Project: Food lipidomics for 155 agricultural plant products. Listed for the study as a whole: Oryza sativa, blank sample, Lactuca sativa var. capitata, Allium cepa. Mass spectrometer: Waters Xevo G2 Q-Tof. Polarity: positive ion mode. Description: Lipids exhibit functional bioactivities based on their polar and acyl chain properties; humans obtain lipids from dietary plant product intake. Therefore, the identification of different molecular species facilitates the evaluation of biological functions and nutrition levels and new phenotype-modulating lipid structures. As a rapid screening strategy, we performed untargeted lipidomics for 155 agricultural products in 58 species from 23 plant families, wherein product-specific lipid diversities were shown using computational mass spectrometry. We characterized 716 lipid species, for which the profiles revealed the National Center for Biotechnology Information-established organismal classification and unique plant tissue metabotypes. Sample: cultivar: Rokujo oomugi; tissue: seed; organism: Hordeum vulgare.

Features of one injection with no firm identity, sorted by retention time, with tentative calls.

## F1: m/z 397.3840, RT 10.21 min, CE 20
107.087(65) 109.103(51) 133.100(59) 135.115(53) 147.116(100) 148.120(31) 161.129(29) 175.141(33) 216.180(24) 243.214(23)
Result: The ion is C29H49+. Possibly formed in the source. Much of the strong signal is not assigned to this ion.

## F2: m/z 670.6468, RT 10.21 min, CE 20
111.122(11) 148.119(15) 163.144(18) 175.144(11) 204.186(39) 243.218(14) 262.260(12) 397.385(100)(C29H49+) 397.409(18) 398.385(43)
Result: [M+NH4]+ of C45H80O2; probably SE 29:1/16:0, CCCCCCCCCCCCCCCC(=O)OC1CCC2(C)C(=CCC3C2CCC2(C)C(C(C)CCC(CC)C(C)C)CCC32)C1 or a near isomer. Estimated probability 0.74.
Structure candidates for C45H80O2 [M+NH4]+, most likely first: SE 29:1/16:0, CCCCCCCCCCCCCCCC(=O)OC1CCC2(C)C(=CCC3C2CCC2(C)C(C(C)CCC(CC)C(C)C)CCC32)C1 (0.15); not listed (0.85)

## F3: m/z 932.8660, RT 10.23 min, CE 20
575.483(30) 575.504(39)(C37H67O4+) 603.535(77)(C39H71O4+) 604.531(39)(C38H70NO4+) 633.581(100)(C41H77O4+) 634.590(56) 635.592(37) 636.594(30)(C40H78NO4+) 659.599(56)(C43H79O4+) 660.608(35)(C39H82NO6+)
Result: The ion is C59H114NO6+. A better scan would help confirm this. Estimated probability 0.97.

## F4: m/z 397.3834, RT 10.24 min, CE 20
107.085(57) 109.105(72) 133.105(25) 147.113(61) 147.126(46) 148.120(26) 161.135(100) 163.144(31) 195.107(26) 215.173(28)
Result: Best ion formula, uncertain: C29H49+. Possibly formed in the source. Much of the strong signal is not assigned to this ion.

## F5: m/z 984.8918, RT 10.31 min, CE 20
601.514(100) 601.538(35)(C36H73O6+) 602.515(31) 602.544(27) 658.563(13) 685.613(55)(C45H81O4+) 686.589(18) 686.623(35) 687.623(85)(C45H83O4+) 688.635(46)
Result: The ion is C63H118NO6+. Likely class: Glycerolipids. Estimated probability 0.99.

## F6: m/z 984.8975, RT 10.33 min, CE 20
601.521(100)(C39H69O4+) 602.519(35)(C38H68NO4+) 685.603(34) 685.632(39)(C42H85O6+) 686.597(23) 686.634(15) 687.626(83)(C45H83O4+) 688.600(22) 688.638(32) 984.891(53)(C63H118NO6+ (precursor))
Result: The ion is C63H118NO6+. A better scan would help confirm this. Estimated probability 0.97.

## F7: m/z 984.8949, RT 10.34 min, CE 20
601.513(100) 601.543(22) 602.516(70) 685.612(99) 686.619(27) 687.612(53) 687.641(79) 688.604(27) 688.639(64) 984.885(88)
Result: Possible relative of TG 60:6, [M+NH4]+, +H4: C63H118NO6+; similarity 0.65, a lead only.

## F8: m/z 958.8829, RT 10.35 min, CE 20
575.510(16) 601.524(94)(C39H69O4+) 602.524(41) 659.600(80)(C43H79O4+) 660.610(33)(C39H82NO6+) 661.607(100) 661.638(39) 662.601(42) 662.630(35) 958.879(69)(C61H116NO6+ (precursor))
Result: The ion is C61H116NO6+. Likely class: Glycerolipids. Estimated probability 0.96.

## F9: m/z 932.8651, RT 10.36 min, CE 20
575.496(100) 575.531(36) 576.510(41) 577.505(15) 635.603(96) 636.597(45)(C40H78NO4+) 659.589(91) 660.601(39) 660.876(12) 932.876(22)
Result: The ion is C59H114NO6+. Likely class: Glycerolipids. Estimated probability 1.00.

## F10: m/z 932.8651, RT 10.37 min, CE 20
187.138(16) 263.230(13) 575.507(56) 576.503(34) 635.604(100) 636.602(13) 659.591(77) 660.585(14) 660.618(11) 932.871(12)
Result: The ion is C59H114NO6+. A better scan would help confirm this.

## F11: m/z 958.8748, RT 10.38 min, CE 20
109.099(8) 601.519(95)(C39H69O4+) 602.521(33) 602.551(10)(C39H72NO3+) 659.582(67) 659.618(25)(C40H83O6+) 660.602(34) 661.615(100)(C43H81O4+) 662.610(38)(C42H80NO4+) 958.889(47)(C61H116NO6+ (precursor))
Result: The ion is C61H116NO6+. Likely class: Glycerolipids. A better scan would help confirm this. Estimated probability 0.94.

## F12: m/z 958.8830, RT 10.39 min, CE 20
398.360(9)(C24H48NO3+) 601.522(63)(C39H69O4+) 602.522(22) 602.543(36) 659.606(57) 660.594(42)(C42H78NO4+) 661.580(27)(C42H77O5+) 661.615(100)(C43H81O4+) 662.610(28)(C42H80NO4+) 663.633(9)(C43H83O4+)
Result: The ion is C61H116NO6+. A better scan would help confirm this. Estimated probability 0.96.

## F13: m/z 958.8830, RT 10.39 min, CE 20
601.531(98) 602.523(25) 659.592(48)(C43H79O4+) 660.605(35) 661.597(29) 661.622(100) 662.591(26) 662.633(41) 663.588(20)(C42H79O5+) 958.878(70)(C61H116NO6+ (precursor))
Result: The ion is C61H116NO6+. Likely class: Glycerolipids. Estimated probability 0.96.

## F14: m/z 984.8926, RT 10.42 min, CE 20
276.220(40) 599.493(64) 600.516(33)(C35H70NO6+) 687.609(100) 687.640(97) 688.622(53)(C44H82NO4+) 688.652(22) 967.869(24)(C63H115O6+ (NH3 lost)) 968.845(19) 984.879(28)
Result: Best ion formula, uncertain: C63H118NO6+. Estimated probability 0.87.

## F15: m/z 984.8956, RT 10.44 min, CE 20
599.497(37) 599.523(21)(C36H71O6+) 600.500(21)(C38H66NO4+) 687.627(100)(C45H83O4+) 687.661(33)(C46H87O3+) 688.621(57)(C44H82NO4+) 689.632(6) 967.835(16) 967.917(7) 984.899(50)(C63H118NO6+ (precursor))
Result: The ion is C63H118NO6+. Likely class: Glycerolipids. A better scan would help confirm this. Estimated probability 0.96.
